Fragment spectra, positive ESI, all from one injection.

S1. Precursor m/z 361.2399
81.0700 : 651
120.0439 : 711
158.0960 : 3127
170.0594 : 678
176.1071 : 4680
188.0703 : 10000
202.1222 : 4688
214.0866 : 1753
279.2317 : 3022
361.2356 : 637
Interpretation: Small ions: 158.0960 C11H12N+, 81.0700 C6H9+. tR 10.9 min.

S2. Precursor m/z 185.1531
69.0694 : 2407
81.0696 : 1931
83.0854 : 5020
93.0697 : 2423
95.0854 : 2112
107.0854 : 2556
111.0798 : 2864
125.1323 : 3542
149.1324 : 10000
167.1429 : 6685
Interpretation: Precursor loses H2O to 167.1429, 2 H2O to 149.1324, C2H4O2 to 125.1323. [M+H]+ of C11H20O2; probably delta-Undecalactone, CCCCCCC1CCCC(=O)O1 or a near isomer. Class: Lactones. tR 10.6 min.
Structure candidates, most likely first: 24% delta-Undecalactone, CCCCCCC1CCCC(=O)O1 as [M+H]+; 5% 3S-hydroxy-undecanoic acid, CCCCCCCCC(O)CC(=O)O as [M+H-H2O]+; 5% gamma-Undecalactone, CCCCCCCC1CCC(=O)O1 as [M+H]+; 4% CCCCCCC1(C)CCC(=O)O1 as [M+H]+; 62% not listed

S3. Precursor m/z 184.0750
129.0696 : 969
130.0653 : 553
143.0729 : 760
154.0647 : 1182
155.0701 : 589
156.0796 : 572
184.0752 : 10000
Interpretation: Precursor loses CO to 156.0796, CH2O to 154.0647. [M+H]+ of C12H9NO; a weak lead is Phenoxazine, c1ccc2c(c1)Nc1ccccc1O2 or something close to it. tR 10.3 min.
Structure candidates for C12H9NO [M+H]+, most likely first: 21% Phenoxazine, c1ccc2c(c1)Nc1ccccc1O2; 79% not listed

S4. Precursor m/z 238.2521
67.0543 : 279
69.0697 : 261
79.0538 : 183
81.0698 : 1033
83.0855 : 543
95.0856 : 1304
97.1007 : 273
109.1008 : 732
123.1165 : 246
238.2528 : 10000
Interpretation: C16H32N+; most likely C16H31N as [M+H]+. No structure assigned. tR 10.4 min.

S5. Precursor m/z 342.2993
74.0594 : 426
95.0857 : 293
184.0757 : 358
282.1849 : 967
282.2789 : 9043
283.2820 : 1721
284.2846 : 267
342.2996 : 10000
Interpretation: Precursor loses C2H4O2 to 282.2789. C20H40NO3+; most likely C20H39NO3 as [M+H]+. No structure assigned. tR 10.8 min.

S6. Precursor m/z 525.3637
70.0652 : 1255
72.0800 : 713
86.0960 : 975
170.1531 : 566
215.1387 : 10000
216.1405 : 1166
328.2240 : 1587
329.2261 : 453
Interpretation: C27H49N4O6+; most likely C27H48N4O6 as [M+H]+. No structure assigned. Class: Polypeptides. tR 8.8 min.

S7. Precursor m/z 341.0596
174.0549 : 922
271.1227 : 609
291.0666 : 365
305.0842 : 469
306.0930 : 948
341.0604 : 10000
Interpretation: Precursor loses HCl to 305.0842. Best ion formula, uncertain: C19H15Cl2N2+. tR 9.6 min.

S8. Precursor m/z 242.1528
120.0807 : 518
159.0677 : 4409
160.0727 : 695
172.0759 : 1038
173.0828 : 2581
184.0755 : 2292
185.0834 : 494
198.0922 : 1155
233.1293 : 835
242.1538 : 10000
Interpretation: Small ions: 120.0807 C8H10N+. Tentative formulas, best first: C16H20NO+, score 0.80. If right, neutral C16H19NO, [M+H]+. tR 9.1 min.

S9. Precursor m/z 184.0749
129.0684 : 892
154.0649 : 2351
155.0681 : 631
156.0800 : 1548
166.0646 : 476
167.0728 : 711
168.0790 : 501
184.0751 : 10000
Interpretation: Precursor loses H2O to 166.0646, CO to 156.0800, CH2O to 154.0649. [M+H]+ of C12H9NO; a weak lead is Phenoxazine, c1ccc2c(c1)Nc1ccccc1O2 or something close to it. tR 8.5 min.
Structure candidates for C12H9NO [M+H]+, most likely first: 46% Phenoxazine, c1ccc2c(c1)Nc1ccccc1O2; 54% not listed

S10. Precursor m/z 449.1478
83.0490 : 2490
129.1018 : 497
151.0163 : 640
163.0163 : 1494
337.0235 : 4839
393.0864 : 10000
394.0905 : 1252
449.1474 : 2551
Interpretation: Precursor loses C4H8 to 393.0864. Tentatively CC(C)(C)c1ccc(OP2(=O)OCC3(COP(=O)(O)OC3)CO2)c(C(C)(C)C)c1 (C19H30O8P2, [M+H]+). tR 9.0 min.
Structure candidates for C19H30O8P2 [M+H]+, most likely first: 55% CC(C)(C)c1ccc(OP2(=O)OCC3(COP(=O)(O)OC3)CO2)c(C(C)(C)C)c1; 45% not listed

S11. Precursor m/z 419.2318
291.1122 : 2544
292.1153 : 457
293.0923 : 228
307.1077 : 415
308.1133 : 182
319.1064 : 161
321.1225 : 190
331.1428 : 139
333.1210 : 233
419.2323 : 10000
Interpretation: Tentative formulas, best first: C18H35N4O5S+, score 0.09. tR 9.5 min.

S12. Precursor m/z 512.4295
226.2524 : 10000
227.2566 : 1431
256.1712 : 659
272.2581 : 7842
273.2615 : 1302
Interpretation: Best ion formula, uncertain: C30H58NO5+. tR 10.5 min.

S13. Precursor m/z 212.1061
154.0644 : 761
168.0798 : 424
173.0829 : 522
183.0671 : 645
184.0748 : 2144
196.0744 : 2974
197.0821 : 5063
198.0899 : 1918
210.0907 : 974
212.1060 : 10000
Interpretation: Precursor loses C2H4 to 184.0748. tR 9.4 min.

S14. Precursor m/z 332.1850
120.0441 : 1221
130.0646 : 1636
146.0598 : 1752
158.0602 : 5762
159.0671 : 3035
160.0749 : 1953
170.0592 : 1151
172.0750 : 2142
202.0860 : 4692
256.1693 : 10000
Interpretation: Small ions: 130.0646 C9H8N+. Possible markers: 130.0646 (indole methylene). Tentative formulas, best first: C19H26NO4+, score 0.89. tR 10.1 min.

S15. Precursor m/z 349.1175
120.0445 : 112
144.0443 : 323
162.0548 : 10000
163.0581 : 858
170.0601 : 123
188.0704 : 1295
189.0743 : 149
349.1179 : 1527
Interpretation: Tentatively CC(c1c(O)c2ccccc2[nH]c1=O)c1c(O)c2ccccc2[nH]c1=O (C20H16N2O4, [M+H]+). tR 9.8 min.
Structure candidates for C20H16N2O4 [M+H]+, most likely first: 62% CC(c1c(O)c2ccccc2[nH]c1=O)c1c(O)c2ccccc2[nH]c1=O; 38% not listed

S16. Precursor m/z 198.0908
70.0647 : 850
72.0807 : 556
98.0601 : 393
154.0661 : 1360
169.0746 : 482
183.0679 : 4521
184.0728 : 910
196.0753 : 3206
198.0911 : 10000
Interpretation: Composition C13H12NO+; not identified further. Possibly formed in the source. tR 10.2 min.

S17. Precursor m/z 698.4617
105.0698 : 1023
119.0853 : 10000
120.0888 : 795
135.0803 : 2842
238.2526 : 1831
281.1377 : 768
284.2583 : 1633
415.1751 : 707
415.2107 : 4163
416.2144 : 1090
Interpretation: Small ions: 119.0853 C9H11+, 105.0698 C8H9+. tR 10.4 min.

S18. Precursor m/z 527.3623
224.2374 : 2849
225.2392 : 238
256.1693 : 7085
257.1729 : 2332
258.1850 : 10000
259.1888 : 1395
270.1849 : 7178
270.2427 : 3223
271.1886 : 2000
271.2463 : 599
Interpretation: Best ion formula, uncertain: C35H47N2O2+. tR 10.0 min.

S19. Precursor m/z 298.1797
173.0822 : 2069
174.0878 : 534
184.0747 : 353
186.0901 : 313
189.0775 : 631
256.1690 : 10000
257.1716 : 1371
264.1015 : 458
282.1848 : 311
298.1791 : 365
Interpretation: Precursor loses C2H2O to 256.1690. C19H24NO2+; most likely C19H23NO2 as [M+H]+. No structure assigned. Class: Quinolines and derivatives. tR 9.8 min.
Structure candidates for C19H23NO2 [M+H]+, most likely first: 13% CCCCCC=Cc1nc2ccccc2c(OC(C)=O)c1C (in silico); 87% not listed

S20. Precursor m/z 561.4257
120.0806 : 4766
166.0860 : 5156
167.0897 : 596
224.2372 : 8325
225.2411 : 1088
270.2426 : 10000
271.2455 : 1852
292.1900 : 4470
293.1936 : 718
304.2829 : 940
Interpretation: Small ions: 120.0806 C8H10N+. Possible markers: 120.0806 (phenylalanine immonium). tR 9.8 min.

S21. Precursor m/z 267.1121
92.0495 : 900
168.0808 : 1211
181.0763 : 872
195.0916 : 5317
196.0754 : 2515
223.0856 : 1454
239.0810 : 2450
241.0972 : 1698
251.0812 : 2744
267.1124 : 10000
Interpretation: Precursor loses C2H4 to 239.0810. C16H15N2O2+; most likely C16H14N2O2 as [M+H]+. No structure assigned. tR 8.6 min.

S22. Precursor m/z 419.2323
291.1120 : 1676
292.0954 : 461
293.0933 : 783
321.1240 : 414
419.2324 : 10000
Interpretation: Best ion formula, uncertain: C26H31N2O3+. tR 10.0 min.
Structure candidates for C26H30N2O3 [M+H]+, most likely first: 10% CCOC(=O)C1=C(Nc2ccccc2)C(=O)N(C2CCCCC2)C1c1ccc(C)cc1; 3% nonan-2-yl 4-[5-(2-hydroxyphenyl)pyrimidin-2-yl]benzoate, CCCCCCCC(C)OC(=O)c1ccc(-c2ncc(-c3ccccc3O)cn2)cc1; 3% 2-methyloctyl 4-[5-(2-hydroxyphenyl)pyrimidin-2-yl]benzoate, CCCCCCC(C)COC(=O)c1ccc(-c2ncc(-c3ccccc3O)cn2)cc1; 84% not listed

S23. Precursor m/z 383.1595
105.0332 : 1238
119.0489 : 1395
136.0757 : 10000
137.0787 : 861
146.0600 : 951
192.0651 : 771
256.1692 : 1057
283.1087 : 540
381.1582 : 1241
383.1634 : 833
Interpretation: Best ion formula, uncertain: C21H23N2O5+. tR 8.7 min.

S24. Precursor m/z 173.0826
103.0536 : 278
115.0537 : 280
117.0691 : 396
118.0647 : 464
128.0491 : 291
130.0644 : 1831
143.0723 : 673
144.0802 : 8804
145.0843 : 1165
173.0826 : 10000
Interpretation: Small ions: 144.0802 C10H10N+, 130.0644 C9H8N+, 118.0647 C8H8N+. Possible markers: 130.0644 (indole methylene). tR 9.3 min.

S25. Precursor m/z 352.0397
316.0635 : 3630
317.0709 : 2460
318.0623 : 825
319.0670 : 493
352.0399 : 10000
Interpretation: Precursor loses HCl to 316.0635. C19H12Cl2N3+; most likely C19H11Cl2N3 as [M+H]+. No structure assigned. tR 8.7 min.
Structure candidates for C19H11Cl2N3 [M+H]+, most likely first: 9% Cc1cc(-c2ccc(Cl)c(Cl)c2)n2c(nc3ccccc32)c1C#N; 9% Clc1ccc2[nH]cc(-c3nccc4c3[nH]c3ccc(Cl)cc34)c2c1 (in silico); 5% Clc1ccc2c(-c3nccc4c3[nH]c3ccc(Cl)cc34)c[nH]c2c1 (in silico); 77% not listed

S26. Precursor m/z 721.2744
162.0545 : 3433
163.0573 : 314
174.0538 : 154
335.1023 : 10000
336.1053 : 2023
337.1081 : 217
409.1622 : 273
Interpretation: Tentative formulas, best first: C41H41N2O10+, score 0.09. tR 9.2 min.

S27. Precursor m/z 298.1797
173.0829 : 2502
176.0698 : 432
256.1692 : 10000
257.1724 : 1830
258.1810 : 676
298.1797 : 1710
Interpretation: Precursor loses C2H2O to 256.1692. C19H24NO2+; most likely C19H23NO2 as [M+H]+. No structure assigned. Class: Quinolines and derivatives. tR 10.6 min.
Structure candidates for C19H23NO2 [M+H]+, most likely first: 13% CCCCCC=Cc1nc2ccccc2c(OC(C)=O)c1C (in silico); 87% not listed

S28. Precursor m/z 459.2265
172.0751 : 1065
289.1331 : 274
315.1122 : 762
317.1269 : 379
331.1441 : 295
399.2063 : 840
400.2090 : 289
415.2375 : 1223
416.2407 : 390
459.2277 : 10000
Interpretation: Precursor loses CO2 to 415.2375, C2H4O2 to 399.2063. Best ion formula, uncertain: C28H31N2O4+. tR 8.8 min.

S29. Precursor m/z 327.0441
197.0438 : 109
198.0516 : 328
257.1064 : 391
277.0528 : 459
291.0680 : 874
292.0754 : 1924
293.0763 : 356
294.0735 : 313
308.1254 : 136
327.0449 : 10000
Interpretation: Precursor loses HCl to 291.0680. Best ion formula, uncertain: C18H13Cl2N2+. tR 9.0 min.

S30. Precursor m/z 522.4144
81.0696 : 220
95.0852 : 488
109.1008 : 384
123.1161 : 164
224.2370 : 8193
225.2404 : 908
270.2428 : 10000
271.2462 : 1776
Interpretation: Tentative formulas, best first: C31H56NO5+, score 0.83. tR 9.8 min.

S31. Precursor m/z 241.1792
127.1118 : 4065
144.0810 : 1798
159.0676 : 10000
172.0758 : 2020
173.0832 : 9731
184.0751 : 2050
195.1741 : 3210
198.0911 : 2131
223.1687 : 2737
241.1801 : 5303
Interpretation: Precursor loses H2O to 223.1687, CH2O2 to 195.1741. Composition C14H25O3+; not identified further. A better scan would help confirm this. Some main peaks are unassigned, so the spectrum may be mixed. tR 9.0 min.

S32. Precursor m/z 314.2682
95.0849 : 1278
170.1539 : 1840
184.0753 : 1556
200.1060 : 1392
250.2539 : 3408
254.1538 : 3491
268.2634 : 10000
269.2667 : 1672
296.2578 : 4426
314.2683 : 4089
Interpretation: Precursor loses H2O to 296.2578, CH2O2 to 268.2634. C18H36NO3+; most likely C18H35NO3 as [M+H]+. No structure assigned. tR 9.2 min.

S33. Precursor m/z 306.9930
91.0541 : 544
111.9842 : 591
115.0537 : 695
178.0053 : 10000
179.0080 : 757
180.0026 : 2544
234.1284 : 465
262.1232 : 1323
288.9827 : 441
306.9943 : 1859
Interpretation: [M+H]+ of C13H7ClN2O3S; a weak lead is O=C(O)c1csc(C(=O)c2c[nH]c3ccc(Cl)cc23)n1 or something close to it. Class: Indoles and derivatives. tR 8.8 min.
Structure candidates for C13H7ClN2O3S [M+H]+, most likely first: 35% O=C(O)c1csc(C(=O)c2c[nH]c3ccc(Cl)cc23)n1; 6% O=C(O)c1csc(C(=O)c2c[nH]c3cccc(Cl)c23)n1 (in silico); 4% O=C(O)c1csc(C(=O)c2c[nH]c3c(Cl)cccc23)n1 (in silico); 55% not listed

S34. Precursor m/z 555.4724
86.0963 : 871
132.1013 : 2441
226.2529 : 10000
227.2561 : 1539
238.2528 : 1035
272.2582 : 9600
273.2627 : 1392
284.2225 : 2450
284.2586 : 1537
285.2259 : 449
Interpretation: Small ions: 86.0963 C5H12N+. Tentative formulas, best first: C32H63N2O5+, score 0.84. tR 10.5 min.

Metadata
Organism or sample type: Burkholderia
Instrument: impact
Medium: LB
Time: 48 h
Extract: ethyl acetate
Data set: Burkholderia trimethoprim LB
Repository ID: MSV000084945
